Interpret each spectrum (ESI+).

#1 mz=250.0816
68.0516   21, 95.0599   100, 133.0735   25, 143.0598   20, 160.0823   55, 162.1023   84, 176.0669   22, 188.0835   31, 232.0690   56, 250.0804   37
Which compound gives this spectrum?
Low-mass fragments fit 162.1023 C9H12N3+, 95.0599 C5H7N2+. Formula: undetermined. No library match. It comes off at 2.6 min.

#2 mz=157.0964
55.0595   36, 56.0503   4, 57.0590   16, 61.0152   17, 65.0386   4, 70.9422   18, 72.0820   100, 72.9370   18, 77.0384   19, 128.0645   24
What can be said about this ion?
Tentative composition C7H13N2O2+. Confidence 0.60. It comes off at 2.6 min.
Peaks:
56.0503 = C3H6N+ loss of C4H7NO2
65.0386 = C5H5+ loss of C2H8N2O2
72.0820 = C4H10N+ loss of C3H3NO2
77.0384 = C6H5+ loss of CH8N2O2

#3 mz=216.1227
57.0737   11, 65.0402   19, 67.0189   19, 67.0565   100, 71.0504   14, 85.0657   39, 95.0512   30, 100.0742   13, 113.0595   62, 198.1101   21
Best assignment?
Ion formula C10H18NO4+; adduct and structure open. It comes off at 2.6 min.

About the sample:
Source given for the study: vinegar
MS platform: Agilent 5977B,  TripleTOF5600
This injection: material: commercial vinegar
Dataset: Comprehensive Metabolomic Comparison of Five Cereal Vinegars Using Non-Targeted and Chemical Isotope Labeling LC-MS Analysis
Keywords: GC-MS, LC-MS
